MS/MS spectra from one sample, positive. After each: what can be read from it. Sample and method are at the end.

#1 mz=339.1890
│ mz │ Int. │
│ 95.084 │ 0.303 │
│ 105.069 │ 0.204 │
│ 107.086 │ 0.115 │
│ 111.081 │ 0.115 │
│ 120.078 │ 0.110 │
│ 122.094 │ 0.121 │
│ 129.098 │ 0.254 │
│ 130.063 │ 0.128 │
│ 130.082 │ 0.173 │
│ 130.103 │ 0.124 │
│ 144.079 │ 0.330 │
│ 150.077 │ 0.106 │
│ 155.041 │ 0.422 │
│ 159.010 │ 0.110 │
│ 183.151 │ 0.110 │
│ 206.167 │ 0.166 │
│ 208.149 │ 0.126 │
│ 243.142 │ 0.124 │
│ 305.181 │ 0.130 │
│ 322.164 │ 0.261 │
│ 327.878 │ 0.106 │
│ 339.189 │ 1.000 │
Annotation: C15H28N2NaO5+; most likely C15H28N2O5 as [M+Na]+. No structure assigned. This ion alone may not settle the call. (p = 0.74). RT = 409 s.
Peak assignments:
105.069: C8H9+
107.086: C8H11+
111.081: C7H11O+
120.078: C6H11NNa+
144.079: C10H10N+
155.041: C4H8N2NaO3+
339.189: C15H28N2NaO5+ (precursor)

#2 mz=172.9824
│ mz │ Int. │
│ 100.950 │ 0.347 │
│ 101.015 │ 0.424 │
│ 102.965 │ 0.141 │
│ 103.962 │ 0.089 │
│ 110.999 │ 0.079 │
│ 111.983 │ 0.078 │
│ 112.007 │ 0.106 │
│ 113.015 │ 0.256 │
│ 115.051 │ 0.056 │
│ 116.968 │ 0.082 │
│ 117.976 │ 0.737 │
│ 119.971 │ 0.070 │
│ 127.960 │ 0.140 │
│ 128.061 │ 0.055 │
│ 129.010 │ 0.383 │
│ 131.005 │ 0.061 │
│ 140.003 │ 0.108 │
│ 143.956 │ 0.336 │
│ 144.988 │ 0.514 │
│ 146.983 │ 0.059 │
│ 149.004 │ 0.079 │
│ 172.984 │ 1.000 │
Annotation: C5H5N2OS2+; most likely C5H4N2OS2 as [M+H]+. No structure assigned. (p = 0.83). RT = 418 s.
Peak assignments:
100.950: C3HS2+
101.015: C3H5N2S+
102.965: C3H3S2+
103.962: C2H2NS2+
110.999: C4H3N2S+
111.983: C4H2NOS+
113.015: C4H5N2S+
117.976: C3H4NS2+
127.960: C4H2NS2+
129.010: C4H5N2OS+
143.956: C4H2NOS2+
144.988: C4H5N2S2+
172.984: C5H5N2OS2+ (precursor)

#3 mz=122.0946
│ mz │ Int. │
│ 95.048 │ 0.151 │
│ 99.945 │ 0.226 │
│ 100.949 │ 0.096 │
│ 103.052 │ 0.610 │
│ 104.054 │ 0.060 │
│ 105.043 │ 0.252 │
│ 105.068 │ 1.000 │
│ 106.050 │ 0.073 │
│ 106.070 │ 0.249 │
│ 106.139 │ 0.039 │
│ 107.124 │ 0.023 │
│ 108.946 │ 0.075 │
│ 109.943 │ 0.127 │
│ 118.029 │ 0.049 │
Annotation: Best ion formula, uncertain: C8H12N+. This scan alone may not settle the call. Much of the strong signal is not assigned to this ion. RT = 420 s

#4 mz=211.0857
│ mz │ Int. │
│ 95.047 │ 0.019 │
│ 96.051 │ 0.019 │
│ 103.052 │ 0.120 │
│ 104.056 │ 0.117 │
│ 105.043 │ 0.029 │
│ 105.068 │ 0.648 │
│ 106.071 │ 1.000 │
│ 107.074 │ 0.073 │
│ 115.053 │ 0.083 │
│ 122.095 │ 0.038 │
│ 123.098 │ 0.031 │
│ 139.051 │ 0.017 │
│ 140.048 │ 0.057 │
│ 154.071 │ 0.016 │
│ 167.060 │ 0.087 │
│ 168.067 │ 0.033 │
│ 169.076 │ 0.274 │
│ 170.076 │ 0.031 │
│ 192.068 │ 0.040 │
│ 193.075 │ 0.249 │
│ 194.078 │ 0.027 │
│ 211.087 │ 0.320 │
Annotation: Composition C13H11N2O+; not identified further. Much of the strong signal is not assigned to this ion. RT = 423 s

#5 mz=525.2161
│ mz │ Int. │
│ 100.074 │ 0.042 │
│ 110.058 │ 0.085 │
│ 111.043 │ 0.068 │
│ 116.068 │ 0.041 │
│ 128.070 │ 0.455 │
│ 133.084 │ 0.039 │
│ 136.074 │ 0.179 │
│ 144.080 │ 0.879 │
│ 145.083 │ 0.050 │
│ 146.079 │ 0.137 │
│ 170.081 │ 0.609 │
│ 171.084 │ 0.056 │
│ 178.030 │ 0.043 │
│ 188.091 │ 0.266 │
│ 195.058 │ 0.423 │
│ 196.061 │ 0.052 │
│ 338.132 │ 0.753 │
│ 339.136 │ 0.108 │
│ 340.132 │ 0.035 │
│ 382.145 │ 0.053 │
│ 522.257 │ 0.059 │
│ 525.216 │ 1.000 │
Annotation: C27H33N4O5S+; most likely C27H32N4O5S as [M+H]+. No structure assigned. (p = 0.78). RT = 424 s.
Peak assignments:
100.074: C5H10NO+
110.058: C6H8NO+
111.043: C6H7O2+
128.070: C6H10NO2+
136.074: C8H10NO+
144.080: C10H10N+
146.079: C6H12NO3+
170.081: C8H12NO3+
178.030: C9H8NOS+
188.091: C8H14NO4+
195.058: C9H11N2OS+
525.216: C27H33N4O5S+ (precursor)

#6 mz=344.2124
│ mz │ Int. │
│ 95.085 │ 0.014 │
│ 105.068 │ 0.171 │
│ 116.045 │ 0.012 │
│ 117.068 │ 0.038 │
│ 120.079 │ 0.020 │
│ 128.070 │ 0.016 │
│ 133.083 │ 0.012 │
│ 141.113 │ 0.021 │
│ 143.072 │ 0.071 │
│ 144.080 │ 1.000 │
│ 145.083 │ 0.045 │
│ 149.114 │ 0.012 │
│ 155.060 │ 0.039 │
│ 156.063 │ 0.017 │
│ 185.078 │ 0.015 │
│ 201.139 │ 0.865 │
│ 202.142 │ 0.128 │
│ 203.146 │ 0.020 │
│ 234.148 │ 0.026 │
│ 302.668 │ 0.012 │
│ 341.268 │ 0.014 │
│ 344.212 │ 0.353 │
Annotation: Tentatively Cc1c(C)[n+](CCc2c[nH]c3ccccc23)cn1CCc1ccccc1 (C23H26N3, [M]+). (p = 0.55). RT = 430 s.
Peak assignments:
105.068: C8H9+
144.080: C10H10N+
201.139: C13H17N2+
344.212: C23H26N3+ (precursor)
Chance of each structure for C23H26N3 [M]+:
55% Cc1c(C)[n+](CCc2c[nH]c3ccccc23)cn1CCc1ccccc1
45% none of these

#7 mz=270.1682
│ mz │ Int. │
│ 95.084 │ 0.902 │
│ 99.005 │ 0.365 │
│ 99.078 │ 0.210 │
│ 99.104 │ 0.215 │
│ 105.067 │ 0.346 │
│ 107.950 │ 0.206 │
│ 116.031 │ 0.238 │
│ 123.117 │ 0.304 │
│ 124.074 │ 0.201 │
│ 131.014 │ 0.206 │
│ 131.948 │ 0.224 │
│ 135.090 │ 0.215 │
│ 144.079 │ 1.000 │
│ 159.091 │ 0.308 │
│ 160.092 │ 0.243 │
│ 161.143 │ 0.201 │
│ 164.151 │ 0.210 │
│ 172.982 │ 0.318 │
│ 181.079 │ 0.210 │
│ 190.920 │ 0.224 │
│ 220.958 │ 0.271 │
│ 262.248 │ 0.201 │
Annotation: Best ion formula, uncertain: C14H24NO4+. This ion alone may not settle the call. Much of the strong signal is not assigned to this ion. RT = 431 s

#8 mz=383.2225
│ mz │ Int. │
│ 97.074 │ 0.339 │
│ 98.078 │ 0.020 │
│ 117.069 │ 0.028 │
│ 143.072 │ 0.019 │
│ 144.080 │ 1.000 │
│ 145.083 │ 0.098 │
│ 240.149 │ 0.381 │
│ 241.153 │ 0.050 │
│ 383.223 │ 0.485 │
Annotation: Best ion formula, uncertain: C25H27N4+. (p = 0.81). RT = 434 s.
Peak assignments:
97.074: C5H9N2+
144.080: C10H10N+
240.149: C15H18N3+
383.223: C25H27N4+ (precursor)
Chance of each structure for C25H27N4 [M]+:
30% Cc1c(C)[n+](CCc2c[nH]c3ccccc23)cn1CCc1c[nH]c2ccccc12
70% none of these

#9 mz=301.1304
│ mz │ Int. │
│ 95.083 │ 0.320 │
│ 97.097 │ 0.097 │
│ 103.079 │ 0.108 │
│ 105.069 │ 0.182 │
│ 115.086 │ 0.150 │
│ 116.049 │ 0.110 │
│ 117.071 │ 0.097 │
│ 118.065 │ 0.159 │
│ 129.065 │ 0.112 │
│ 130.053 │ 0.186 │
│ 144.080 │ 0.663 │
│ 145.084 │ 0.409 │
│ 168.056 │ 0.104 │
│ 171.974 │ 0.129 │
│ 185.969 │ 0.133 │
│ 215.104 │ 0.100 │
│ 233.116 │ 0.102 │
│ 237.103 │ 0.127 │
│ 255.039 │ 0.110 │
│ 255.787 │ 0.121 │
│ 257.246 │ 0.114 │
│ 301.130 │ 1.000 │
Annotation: C18H18N2NaO+; most likely C18H18N2O as [M+Na]+. No structure assigned. This ion alone may not settle the call. (p = 0.87). RT = 439 s.
Peak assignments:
105.069: C8H9+
115.086: C5H11N2O+
116.049: C8H6N+
117.071: C9H9+
118.065: C8H8N+
144.080: C10H10N+
237.103: C15H13N2O+
301.130: C18H18N2NaO+ (precursor)

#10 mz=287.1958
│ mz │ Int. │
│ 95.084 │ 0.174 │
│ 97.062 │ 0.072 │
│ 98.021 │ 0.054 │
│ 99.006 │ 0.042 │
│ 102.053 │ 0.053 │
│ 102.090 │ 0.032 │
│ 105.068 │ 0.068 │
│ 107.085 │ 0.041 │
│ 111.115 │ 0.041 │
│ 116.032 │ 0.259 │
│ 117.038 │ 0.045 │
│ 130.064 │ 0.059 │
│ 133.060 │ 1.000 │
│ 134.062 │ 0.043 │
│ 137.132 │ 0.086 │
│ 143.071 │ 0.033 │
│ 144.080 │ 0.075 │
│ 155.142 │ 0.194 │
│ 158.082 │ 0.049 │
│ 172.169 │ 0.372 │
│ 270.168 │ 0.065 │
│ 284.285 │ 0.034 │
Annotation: Best ion formula, uncertain: C14H27N2O4+. This scan alone may not settle the call. (p = 0.62). RT = 440 s.
Peak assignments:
95.084: C7H11+
98.021: C4H4NO2+
99.006: C4H3O3+
102.053: C4H8NO2+
105.068: C8H9+
107.085: C8H11+
111.115: C8H15+
116.032: C4H6NO3+
130.064: C9H8N+
133.060: C4H9N2O3+
137.132: C10H17+
144.080: C10H10N+
155.142: C10H19O+
172.169: C10H22NO+
270.168: C14H24NO4+

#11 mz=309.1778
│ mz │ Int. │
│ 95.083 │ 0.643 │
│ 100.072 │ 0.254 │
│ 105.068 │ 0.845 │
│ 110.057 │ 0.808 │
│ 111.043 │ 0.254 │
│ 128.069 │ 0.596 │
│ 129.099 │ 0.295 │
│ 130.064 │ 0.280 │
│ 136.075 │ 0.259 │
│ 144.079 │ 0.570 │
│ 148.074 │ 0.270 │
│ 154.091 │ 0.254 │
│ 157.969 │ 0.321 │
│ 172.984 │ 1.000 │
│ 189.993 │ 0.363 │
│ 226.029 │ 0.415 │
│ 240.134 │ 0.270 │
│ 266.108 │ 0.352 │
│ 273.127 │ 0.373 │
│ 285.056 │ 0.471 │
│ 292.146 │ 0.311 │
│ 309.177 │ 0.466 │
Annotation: Best ion formula, uncertain: C14H26N2NaO4+. This ion alone may not settle the call. (p = 0.72). RT = 441 s.
Peak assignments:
111.043: C6H7O2+
129.099: C6H13N2O+
130.064: C9H8N+
136.075: C8H10NO+
144.079: C10H10N+
148.074: C9H10NO+
309.177: C14H26N2NaO4+ (precursor)

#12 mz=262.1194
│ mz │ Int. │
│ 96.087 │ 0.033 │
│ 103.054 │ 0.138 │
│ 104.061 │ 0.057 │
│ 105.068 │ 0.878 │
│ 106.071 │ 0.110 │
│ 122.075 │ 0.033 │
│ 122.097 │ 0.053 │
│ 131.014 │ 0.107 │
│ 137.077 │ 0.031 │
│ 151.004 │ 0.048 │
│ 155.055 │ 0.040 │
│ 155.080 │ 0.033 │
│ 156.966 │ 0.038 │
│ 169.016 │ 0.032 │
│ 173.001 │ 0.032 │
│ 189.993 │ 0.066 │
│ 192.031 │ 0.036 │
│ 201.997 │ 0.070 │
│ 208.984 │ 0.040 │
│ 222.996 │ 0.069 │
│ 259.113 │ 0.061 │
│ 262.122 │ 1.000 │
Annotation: Fragments with one fitting formula: 122.097 C8H12N+. Formula candidates: C10H20N3O3S+ 0.08. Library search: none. RT = 442 s

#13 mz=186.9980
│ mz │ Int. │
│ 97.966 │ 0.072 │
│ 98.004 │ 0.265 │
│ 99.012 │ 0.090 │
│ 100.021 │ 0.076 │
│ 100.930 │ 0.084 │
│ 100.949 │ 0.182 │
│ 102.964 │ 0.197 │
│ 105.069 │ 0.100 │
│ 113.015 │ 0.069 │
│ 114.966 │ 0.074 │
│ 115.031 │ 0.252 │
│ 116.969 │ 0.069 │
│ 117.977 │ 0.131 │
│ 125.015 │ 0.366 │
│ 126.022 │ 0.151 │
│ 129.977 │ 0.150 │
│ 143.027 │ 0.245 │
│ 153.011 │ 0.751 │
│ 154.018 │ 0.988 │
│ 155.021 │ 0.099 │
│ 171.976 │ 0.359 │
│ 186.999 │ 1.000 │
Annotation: C6H7N2OS2+; most likely C6H6N2OS2 as [M+H]+. No structure assigned. (p = 0.81). RT = 452 s.
Peak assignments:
98.004: C4H4NS+
100.021: C4H6NS+
100.949: C3HS2+
102.964: C3H3S2+
113.015: C4H5N2S+
114.966: C4H3S2+
115.031: C4H7N2S+
117.977: C3H4NS2+
125.015: C5H5N2S+
129.977: C4H4NS2+
143.027: C5H7N2OS+
153.011: C6H5N2OS+
186.999: C6H7N2OS2+ (precursor)

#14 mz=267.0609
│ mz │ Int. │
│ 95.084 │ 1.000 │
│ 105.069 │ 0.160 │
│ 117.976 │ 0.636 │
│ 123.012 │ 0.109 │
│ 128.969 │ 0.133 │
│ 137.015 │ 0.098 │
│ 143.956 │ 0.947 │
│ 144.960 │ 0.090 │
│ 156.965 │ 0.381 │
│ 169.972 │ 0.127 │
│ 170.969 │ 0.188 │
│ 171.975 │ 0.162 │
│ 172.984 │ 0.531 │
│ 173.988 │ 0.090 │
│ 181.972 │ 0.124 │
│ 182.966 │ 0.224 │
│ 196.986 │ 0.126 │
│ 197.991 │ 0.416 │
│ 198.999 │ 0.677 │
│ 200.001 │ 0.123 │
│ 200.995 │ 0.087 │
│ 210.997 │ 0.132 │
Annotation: Best ion formula, uncertain: C12H15N2OS2+. (p = 0.53). RT = 458 s.
Peak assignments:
95.084: C7H11+
105.069: C8H9+
117.976: C3H4NS2+
137.015: C6H5N2S+
143.956: C4H2NOS2+
169.972: C6H4NOS2+
181.972: C7H4NOS2+
198.999: C7H7N2OS2+
210.997: C8H7N2OS2+

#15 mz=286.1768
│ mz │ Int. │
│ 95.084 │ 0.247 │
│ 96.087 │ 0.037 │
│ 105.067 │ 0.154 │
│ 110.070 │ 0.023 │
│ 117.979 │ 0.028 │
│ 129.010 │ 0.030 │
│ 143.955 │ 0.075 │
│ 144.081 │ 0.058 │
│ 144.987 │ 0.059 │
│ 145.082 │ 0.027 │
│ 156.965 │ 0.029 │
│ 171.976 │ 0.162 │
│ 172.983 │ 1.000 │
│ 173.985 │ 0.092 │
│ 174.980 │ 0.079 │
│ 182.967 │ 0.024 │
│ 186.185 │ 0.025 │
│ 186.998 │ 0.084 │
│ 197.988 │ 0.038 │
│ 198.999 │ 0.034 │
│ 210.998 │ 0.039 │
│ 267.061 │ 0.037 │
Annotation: Composition C16H25NNaO2+; not identified further. This ion alone may not settle the call. Much of the strong signal is not assigned to this ion. RT = 467 s

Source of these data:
Organism: Xenorhabdus
Acquired on: impact
Preparation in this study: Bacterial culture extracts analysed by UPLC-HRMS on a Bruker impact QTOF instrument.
Dataset: Xenorhabdus Photorhabdus GoetheUni
Repository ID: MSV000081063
